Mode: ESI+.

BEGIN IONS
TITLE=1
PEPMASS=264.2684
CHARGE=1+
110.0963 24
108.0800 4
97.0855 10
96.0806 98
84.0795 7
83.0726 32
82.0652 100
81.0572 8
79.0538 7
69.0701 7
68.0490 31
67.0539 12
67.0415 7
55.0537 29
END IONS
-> Likely formula C18H33N ([M+H]+, ion C18H34N+). Estimated probability 0.79. It comes off at 605 s.
Peaks:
55.0537: C4H7+
67.0539: C5H7+
68.0490: C4H6N+
69.0701: C5H9+
79.0538: C6H7+
82.0652: C5H8N+
96.0806: C6H10N+
108.0800: C7H10N+
110.0963: C7H12N+

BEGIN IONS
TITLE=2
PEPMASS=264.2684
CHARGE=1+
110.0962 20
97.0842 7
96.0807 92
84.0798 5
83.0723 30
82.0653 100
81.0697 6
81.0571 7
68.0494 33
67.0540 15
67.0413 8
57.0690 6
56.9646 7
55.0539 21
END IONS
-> Likely formula C18H33N ([M+H]+, ion C18H34N+). Estimated probability 0.79. It comes off at 609 s.
Peaks:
55.0539: C4H7+
57.0690: C4H9+
67.0540: C5H7+
68.0494: C4H6N+
81.0697: C6H9+
82.0653: C5H8N+
84.0798: C5H10N+
96.0807: C6H10N+
110.0962: C7H12N+

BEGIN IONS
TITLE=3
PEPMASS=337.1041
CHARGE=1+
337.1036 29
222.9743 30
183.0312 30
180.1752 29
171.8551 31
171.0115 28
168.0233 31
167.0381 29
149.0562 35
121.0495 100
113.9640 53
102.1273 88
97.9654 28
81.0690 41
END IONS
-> Low-mass fragments fit 102.1273 C6H16N+. No formula scored well. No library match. It comes off at 611 s.

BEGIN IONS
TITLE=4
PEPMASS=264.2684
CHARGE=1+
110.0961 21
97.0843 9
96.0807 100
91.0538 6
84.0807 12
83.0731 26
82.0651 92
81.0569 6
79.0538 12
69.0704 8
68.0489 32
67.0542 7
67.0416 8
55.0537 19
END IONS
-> Likely formula C18H33N ([M+H]+, ion C18H34N+). Estimated probability 0.79. It comes off at 612 s.
Peaks:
55.0537: C4H7+
67.0542: C5H7+
68.0489: C4H6N+
69.0704: C5H9+
79.0538: C6H7+
82.0651: C5H8N+
84.0807: C5H10N+
91.0538: C7H7+
96.0807: C6H10N+
110.0961: C7H12N+

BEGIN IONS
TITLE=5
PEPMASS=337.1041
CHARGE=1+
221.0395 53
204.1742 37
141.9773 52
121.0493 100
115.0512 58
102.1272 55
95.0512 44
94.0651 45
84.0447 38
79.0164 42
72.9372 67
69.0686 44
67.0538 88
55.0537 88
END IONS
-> Tentative composition C18H18NaO5+. Much of the strong signal is not assigned to this ion. It comes off at 614 s.

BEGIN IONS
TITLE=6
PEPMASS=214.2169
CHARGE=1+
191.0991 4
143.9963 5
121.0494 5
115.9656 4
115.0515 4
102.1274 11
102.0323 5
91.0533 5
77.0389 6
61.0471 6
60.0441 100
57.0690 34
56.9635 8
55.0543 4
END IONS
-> Likely formula C13H27NO ([M+H]+, ion C13H28NO+). Estimated probability 0.79. It comes off at 626 s.
Possible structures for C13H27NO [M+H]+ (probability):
N-(9-methyldecyl)acetamide, CC(=O)NCCCCCCCCC(C)C 5%
N-undecylacetamide, CCCCCCCCCCCNC(C)=O (in silico) 5%
something else 90%
Peaks:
55.0543: C4H7+
57.0690: C4H9+
60.0441: C2H6NO+
102.1274: C6H16N+

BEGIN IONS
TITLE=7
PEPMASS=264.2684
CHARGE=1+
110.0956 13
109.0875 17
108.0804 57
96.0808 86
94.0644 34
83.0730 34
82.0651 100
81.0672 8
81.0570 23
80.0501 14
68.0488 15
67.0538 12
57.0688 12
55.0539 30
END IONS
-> Likely formula C18H33N ([M+H]+, ion C18H34N+). Estimated probability 0.76. It comes off at 632 s.
Peaks:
55.0539: C4H7+
57.0688: C4H9+
67.0538: C5H7+
68.0488: C4H6N+
80.0501: C5H6N+
82.0651: C5H8N+
94.0644: C6H8N+
96.0808: C6H10N+
108.0804: C7H10N+
110.0956: C7H12N+

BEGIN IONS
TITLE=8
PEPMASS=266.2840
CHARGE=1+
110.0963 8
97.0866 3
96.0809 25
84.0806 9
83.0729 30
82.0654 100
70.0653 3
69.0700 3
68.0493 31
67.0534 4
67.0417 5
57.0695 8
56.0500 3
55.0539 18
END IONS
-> Tentative composition C18H36N+. Estimated probability 0.85. It comes off at 638 s.
Peaks:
55.0539: C4H7+
57.0695: C4H9+
68.0493: C4H6N+
82.0654: C5H8N+
84.0806: C5H10N+
96.0809: C6H10N+
110.0963: C7H12N+

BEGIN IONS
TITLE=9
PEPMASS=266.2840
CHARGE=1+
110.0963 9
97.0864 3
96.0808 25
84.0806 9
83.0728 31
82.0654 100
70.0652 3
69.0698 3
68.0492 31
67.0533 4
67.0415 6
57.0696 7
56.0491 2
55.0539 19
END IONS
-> Tentatively 5-methyl-4-tridecyl-3,4-dihydro-2H-pyrrole, CCCCCCCCCCCCCC1CCN=C1C or a related isomer (C18H35N, [M+H]+). Estimated probability 0.58. It comes off at 641 s.
Possible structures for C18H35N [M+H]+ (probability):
5-methyl-4-tridecyl-3,4-dihydro-2H-pyrrole, CCCCCCCCCCCCCC1CCN=C1C 58%
6-tridecyl-2,3,4,5-tetrahydropyridine, CCCCCCCCCCCCCC1=NCCCC1 5%
something else 37%
Peaks:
55.0539: C4H7+
57.0696: C4H9+
68.0492: C4H6N+
82.0654: C5H8N+
84.0806: C5H10N+
96.0808: C6H10N+
110.0963: C7H12N+

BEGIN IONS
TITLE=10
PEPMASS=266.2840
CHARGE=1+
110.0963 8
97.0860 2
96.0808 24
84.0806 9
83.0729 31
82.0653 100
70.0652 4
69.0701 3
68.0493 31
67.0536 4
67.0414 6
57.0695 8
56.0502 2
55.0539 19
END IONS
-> Tentatively 5-methyl-4-tridecyl-3,4-dihydro-2H-pyrrole, CCCCCCCCCCCCCC1CCN=C1C or a related isomer (C18H35N, [M+H]+). Estimated probability 0.58. It comes off at 648 s.
Possible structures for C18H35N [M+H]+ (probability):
5-methyl-4-tridecyl-3,4-dihydro-2H-pyrrole, CCCCCCCCCCCCCC1CCN=C1C 58%
6-tridecyl-2,3,4,5-tetrahydropyridine, CCCCCCCCCCCCCC1=NCCCC1 5%
something else 37%
Peaks:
55.0539: C4H7+
57.0695: C4H9+
68.0493: C4H6N+
82.0653: C5H8N+
84.0806: C5H10N+
96.0808: C6H10N+
110.0963: C7H12N+

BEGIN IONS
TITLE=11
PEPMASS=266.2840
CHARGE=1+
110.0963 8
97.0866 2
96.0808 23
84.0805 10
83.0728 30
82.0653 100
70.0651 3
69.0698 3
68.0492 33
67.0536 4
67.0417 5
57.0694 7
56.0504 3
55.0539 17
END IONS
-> Tentatively 5-methyl-4-tridecyl-3,4-dihydro-2H-pyrrole, CCCCCCCCCCCCCC1CCN=C1C or a related isomer (C18H35N, [M+H]+). Estimated probability 0.58. It comes off at 651 s.
Possible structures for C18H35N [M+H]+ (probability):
5-methyl-4-tridecyl-3,4-dihydro-2H-pyrrole, CCCCCCCCCCCCCC1CCN=C1C 58%
6-tridecyl-2,3,4,5-tetrahydropyridine, CCCCCCCCCCCCCC1=NCCCC1 5%
something else 37%
Peaks:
55.0539: C4H7+
57.0694: C4H9+
68.0492: C4H6N+
82.0653: C5H8N+
84.0805: C5H10N+
96.0808: C6H10N+
110.0963: C7H12N+

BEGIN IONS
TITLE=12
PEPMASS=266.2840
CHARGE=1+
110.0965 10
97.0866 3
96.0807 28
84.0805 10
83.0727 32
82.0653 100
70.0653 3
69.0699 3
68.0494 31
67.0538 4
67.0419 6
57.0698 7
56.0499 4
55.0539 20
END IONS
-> Tentative composition C18H36N+. Estimated probability 0.85. It comes off at 654 s.
Peaks:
55.0539: C4H7+
56.0499: C3H6N+
57.0698: C4H9+
68.0494: C4H6N+
82.0653: C5H8N+
84.0805: C5H10N+
96.0807: C6H10N+
110.0965: C7H12N+

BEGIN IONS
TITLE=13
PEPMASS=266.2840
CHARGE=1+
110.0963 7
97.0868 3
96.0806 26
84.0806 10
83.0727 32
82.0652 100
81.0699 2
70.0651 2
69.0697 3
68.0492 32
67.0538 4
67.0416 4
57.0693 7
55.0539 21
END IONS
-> Tentatively 5-methyl-4-tridecyl-3,4-dihydro-2H-pyrrole, CCCCCCCCCCCCCC1CCN=C1C or a related isomer (C18H35N, [M+H]+). Estimated probability 0.58. It comes off at 657 s.
Possible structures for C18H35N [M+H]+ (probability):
5-methyl-4-tridecyl-3,4-dihydro-2H-pyrrole, CCCCCCCCCCCCCC1CCN=C1C 58%
6-tridecyl-2,3,4,5-tetrahydropyridine, CCCCCCCCCCCCCC1=NCCCC1 5%
something else 37%
Peaks:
55.0539: C4H7+
57.0693: C4H9+
67.0538: C5H7+
68.0492: C4H6N+
82.0652: C5H8N+
84.0806: C5H10N+
96.0806: C6H10N+
110.0963: C7H12N+

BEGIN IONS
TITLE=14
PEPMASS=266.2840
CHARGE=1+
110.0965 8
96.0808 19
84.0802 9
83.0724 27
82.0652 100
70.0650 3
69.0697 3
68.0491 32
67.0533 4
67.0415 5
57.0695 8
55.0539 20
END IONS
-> Tentatively 5-methyl-4-tridecyl-3,4-dihydro-2H-pyrrole, CCCCCCCCCCCCCC1CCN=C1C or a related isomer (C18H35N, [M+H]+). Estimated probability 0.58. It comes off at 660 s.
Possible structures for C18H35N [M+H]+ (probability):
5-methyl-4-tridecyl-3,4-dihydro-2H-pyrrole, CCCCCCCCCCCCCC1CCN=C1C 58%
6-tridecyl-2,3,4,5-tetrahydropyridine, CCCCCCCCCCCCCC1=NCCCC1 5%
something else 37%
Peaks:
55.0539: C4H7+
57.0695: C4H9+
68.0491: C4H6N+
82.0652: C5H8N+
84.0802: C5H10N+
96.0808: C6H10N+
110.0965: C7H12N+

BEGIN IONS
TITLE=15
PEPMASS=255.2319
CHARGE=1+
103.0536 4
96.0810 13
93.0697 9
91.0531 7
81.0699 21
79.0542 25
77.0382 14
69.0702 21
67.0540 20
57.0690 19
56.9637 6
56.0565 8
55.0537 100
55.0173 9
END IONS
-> Likely formula C16H30O2 ([M+H]+, ion C16H31O2+). Likely class: Fatty Acyls. Estimated probability 0.77. It comes off at 670 s.
Peaks:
55.0173: C3H3O+
55.0537: C4H7+
57.0690: C4H9+
67.0540: C5H7+
69.0702: C5H9+
77.0382: C6H5+
79.0542: C6H7+
81.0699: C6H9+
91.0531: C7H7+
93.0697: C7H9+

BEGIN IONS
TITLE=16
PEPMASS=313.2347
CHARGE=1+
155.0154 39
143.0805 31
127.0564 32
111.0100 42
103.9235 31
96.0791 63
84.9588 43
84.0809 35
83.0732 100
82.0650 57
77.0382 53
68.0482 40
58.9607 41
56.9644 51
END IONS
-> Low-mass fragments fit 84.0809 C5H10N+, 82.0650 C5H8N+, 77.0382 C6H5+. No formula scored well. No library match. It comes off at 673 s.

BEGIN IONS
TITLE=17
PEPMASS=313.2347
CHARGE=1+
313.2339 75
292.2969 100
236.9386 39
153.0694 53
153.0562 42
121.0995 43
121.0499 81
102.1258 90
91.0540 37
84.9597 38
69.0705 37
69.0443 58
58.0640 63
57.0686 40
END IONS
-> Low-mass fragments fit 91.0540 C7H7+, 69.0705 C5H9+, 69.0443 C3H5N2+. No formula scored well. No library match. It comes off at 675 s.

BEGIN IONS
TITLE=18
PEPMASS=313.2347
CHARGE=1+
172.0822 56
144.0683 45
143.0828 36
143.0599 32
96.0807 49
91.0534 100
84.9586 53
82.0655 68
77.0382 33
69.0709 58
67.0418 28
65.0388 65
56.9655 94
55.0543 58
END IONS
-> Low-mass fragments fit 96.0807 C6H10N+, 91.0534 C7H7+, 82.0655 C5H8N+, 77.0382 C6H5+, 65.0388 C5H5+, 55.0543 C4H7+. No formula scored well. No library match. It comes off at 686 s.

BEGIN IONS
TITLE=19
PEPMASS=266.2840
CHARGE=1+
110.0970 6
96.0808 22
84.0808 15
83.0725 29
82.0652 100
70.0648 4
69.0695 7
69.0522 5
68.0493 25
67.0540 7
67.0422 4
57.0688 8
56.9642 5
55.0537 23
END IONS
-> Tentatively 5-methyl-4-tridecyl-3,4-dihydro-2H-pyrrole, CCCCCCCCCCCCCC1CCN=C1C or a related isomer (C18H35N, [M+H]+). Estimated probability 0.57. It comes off at 692 s.
Possible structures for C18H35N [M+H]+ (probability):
5-methyl-4-tridecyl-3,4-dihydro-2H-pyrrole, CCCCCCCCCCCCCC1CCN=C1C 57%
6-tridecyl-2,3,4,5-tetrahydropyridine, CCCCCCCCCCCCCC1=NCCCC1 5%
something else 38%
Peaks:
55.0537: C4H7+
57.0688: C4H9+
67.0540: C5H7+
68.0493: C4H6N+
69.0695: C5H9+
82.0652: C5H8N+
84.0808: C5H10N+
96.0808: C6H10N+
110.0970: C7H12N+

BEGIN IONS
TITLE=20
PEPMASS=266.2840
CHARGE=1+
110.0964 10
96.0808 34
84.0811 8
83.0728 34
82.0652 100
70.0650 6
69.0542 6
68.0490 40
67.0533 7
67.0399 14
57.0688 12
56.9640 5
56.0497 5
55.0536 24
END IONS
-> Tentatively 5-methyl-4-tridecyl-3,4-dihydro-2H-pyrrole, CCCCCCCCCCCCCC1CCN=C1C or a related isomer (C18H35N, [M+H]+). Estimated probability 0.57. It comes off at 695 s.
Possible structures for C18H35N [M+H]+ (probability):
5-methyl-4-tridecyl-3,4-dihydro-2H-pyrrole, CCCCCCCCCCCCCC1CCN=C1C 57%
6-tridecyl-2,3,4,5-tetrahydropyridine, CCCCCCCCCCCCCC1=NCCCC1 5%
something else 38%
Peaks:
55.0536: C4H7+
56.0497: C3H6N+
67.0533: C5H7+
68.0490: C4H6N+
70.0650: C4H8N+
82.0652: C5H8N+
84.0811: C5H10N+
96.0808: C6H10N+
110.0964: C7H12N+

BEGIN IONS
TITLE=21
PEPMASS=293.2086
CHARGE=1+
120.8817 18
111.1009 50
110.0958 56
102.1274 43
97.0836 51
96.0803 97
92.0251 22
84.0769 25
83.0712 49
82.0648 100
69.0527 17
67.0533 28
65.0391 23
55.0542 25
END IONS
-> Low-mass fragments fit 102.1274 C6H16N+, 82.0648 C5H8N+, 65.0391 C5H5+, 55.0542 C4H7+. No formula scored well. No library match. It comes off at 700 s.

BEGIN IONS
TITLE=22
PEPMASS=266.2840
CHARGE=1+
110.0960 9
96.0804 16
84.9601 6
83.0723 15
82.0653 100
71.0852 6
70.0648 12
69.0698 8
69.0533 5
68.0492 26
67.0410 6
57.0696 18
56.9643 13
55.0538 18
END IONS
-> Tentatively 5-methyl-4-tridecyl-3,4-dihydro-2H-pyrrole, CCCCCCCCCCCCCC1CCN=C1C or a related isomer (C18H35N, [M+H]+). Estimated probability 0.54. It comes off at 704 s.
Possible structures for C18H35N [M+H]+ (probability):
5-methyl-4-tridecyl-3,4-dihydro-2H-pyrrole, CCCCCCCCCCCCCC1CCN=C1C 54%
6-tridecyl-2,3,4,5-tetrahydropyridine, CCCCCCCCCCCCCC1=NCCCC1 5%
something else 41%
Peaks:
55.0538: C4H7+
57.0696: C4H9+
68.0492: C4H6N+
69.0698: C5H9+
70.0648: C4H8N+
71.0852: C5H11+
82.0653: C5H8N+
96.0804: C6H10N+
110.0960: C7H12N+

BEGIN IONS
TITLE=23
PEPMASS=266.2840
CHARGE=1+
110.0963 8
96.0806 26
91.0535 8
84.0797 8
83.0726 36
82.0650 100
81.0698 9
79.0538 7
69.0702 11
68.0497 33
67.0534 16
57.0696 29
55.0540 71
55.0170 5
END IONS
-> Tentatively 5-methyl-4-tridecyl-3,4-dihydro-2H-pyrrole, CCCCCCCCCCCCCC1CCN=C1C or a related isomer (C18H35N, [M+H]+). Estimated probability 0.56. It comes off at 707 s.
Possible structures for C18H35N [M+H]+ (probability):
5-methyl-4-tridecyl-3,4-dihydro-2H-pyrrole, CCCCCCCCCCCCCC1CCN=C1C 56%
6-tridecyl-2,3,4,5-tetrahydropyridine, CCCCCCCCCCCCCC1=NCCCC1 5%
something else 39%
Peaks:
55.0540: C4H7+
57.0696: C4H9+
67.0534: C5H7+
68.0497: C4H6N+
69.0702: C5H9+
79.0538: C6H7+
81.0698: C6H9+
82.0650: C5H8N+
84.0797: C5H10N+
96.0806: C6H10N+
110.0963: C7H12N+

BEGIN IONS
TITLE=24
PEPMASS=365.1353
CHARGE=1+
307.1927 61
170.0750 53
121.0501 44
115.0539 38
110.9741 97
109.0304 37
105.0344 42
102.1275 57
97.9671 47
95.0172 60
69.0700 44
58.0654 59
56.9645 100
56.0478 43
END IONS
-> Low-mass fragments fit 115.0539 C9H7+, 102.1275 C6H16N+, 69.0700 C5H9+, 58.0654 C3H8N+. No formula scored well. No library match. It comes off at 709 s.

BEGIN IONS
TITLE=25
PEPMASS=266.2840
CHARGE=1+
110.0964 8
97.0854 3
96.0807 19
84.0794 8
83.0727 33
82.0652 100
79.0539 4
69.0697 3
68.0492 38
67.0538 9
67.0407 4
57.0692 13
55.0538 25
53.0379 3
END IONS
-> Tentatively 5-methyl-4-tridecyl-3,4-dihydro-2H-pyrrole, CCCCCCCCCCCCCC1CCN=C1C or a related isomer (C18H35N, [M+H]+). Estimated probability 0.58. It comes off at 710 s.
Possible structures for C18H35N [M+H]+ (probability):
5-methyl-4-tridecyl-3,4-dihydro-2H-pyrrole, CCCCCCCCCCCCCC1CCN=C1C 58%
6-tridecyl-2,3,4,5-tetrahydropyridine, CCCCCCCCCCCCCC1=NCCCC1 5%
something else 37%
Peaks:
55.0538: C4H7+
57.0692: C4H9+
67.0538: C5H7+
68.0492: C4H6N+
82.0652: C5H8N+
96.0807: C6H10N+
110.0964: C7H12N+

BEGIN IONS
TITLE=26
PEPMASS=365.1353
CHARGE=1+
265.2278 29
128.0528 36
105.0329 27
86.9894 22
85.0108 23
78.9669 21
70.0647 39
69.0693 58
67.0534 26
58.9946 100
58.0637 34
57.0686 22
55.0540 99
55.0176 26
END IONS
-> Low-mass fragments fit 70.0647 C4H8N+, 69.0693 C5H9+, 67.0534 C5H7+, 55.0540 C4H7+, 55.0176 C3H3O+. Candidate ion formulas, none certain: C18H25N2O2S2+ (74% of fragment height). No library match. It comes off at 712 s.

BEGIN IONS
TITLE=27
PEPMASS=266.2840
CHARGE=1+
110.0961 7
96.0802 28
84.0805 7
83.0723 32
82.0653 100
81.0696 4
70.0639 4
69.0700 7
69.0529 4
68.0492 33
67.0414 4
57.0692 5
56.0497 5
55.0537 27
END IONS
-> Tentative composition C18H36N+. Estimated probability 0.85. It comes off at 713 s.
Peaks:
55.0537: C4H7+
56.0497: C3H6N+
57.0692: C4H9+
68.0492: C4H6N+
69.0700: C5H9+
82.0653: C5H8N+
84.0805: C5H10N+
96.0802: C6H10N+
110.0961: C7H12N+

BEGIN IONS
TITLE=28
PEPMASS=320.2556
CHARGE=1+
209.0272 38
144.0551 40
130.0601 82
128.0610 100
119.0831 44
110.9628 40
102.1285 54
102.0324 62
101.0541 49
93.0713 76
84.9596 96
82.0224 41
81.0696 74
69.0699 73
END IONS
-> Low-mass fragments fit 81.0696 C6H9+, 69.0699 C5H9+. No formula scored well. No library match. It comes off at 715 s.

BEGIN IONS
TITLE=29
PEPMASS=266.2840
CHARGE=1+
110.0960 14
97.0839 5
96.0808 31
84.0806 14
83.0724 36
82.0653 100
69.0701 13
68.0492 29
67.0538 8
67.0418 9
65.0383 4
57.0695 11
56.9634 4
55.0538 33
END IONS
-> Tentatively 5-methyl-4-tridecyl-3,4-dihydro-2H-pyrrole, CCCCCCCCCCCCCC1CCN=C1C or a related isomer (C18H35N, [M+H]+). Estimated probability 0.57. It comes off at 716 s.
Possible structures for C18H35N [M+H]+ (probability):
5-methyl-4-tridecyl-3,4-dihydro-2H-pyrrole, CCCCCCCCCCCCCC1CCN=C1C 57%
6-tridecyl-2,3,4,5-tetrahydropyridine, CCCCCCCCCCCCCC1=NCCCC1 5%
something else 38%
Peaks:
55.0538: C4H7+
57.0695: C4H9+
65.0383: C5H5+
67.0538: C5H7+
68.0492: C4H6N+
69.0701: C5H9+
82.0653: C5H8N+
84.0806: C5H10N+
96.0808: C6H10N+
110.0960: C7H12N+

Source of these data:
Listed for the study as a whole: bacterial community associated with wheatgrass, Agropyron cristatum
MS platform: Agilent iFunnel 6550 Q-ToF LC/MS System
Study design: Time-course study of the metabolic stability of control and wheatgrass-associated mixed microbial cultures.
Material: mixed microbial culture
Data set: Metabolic output from Wheatgrass Mixed Microbial Culture
MassIVE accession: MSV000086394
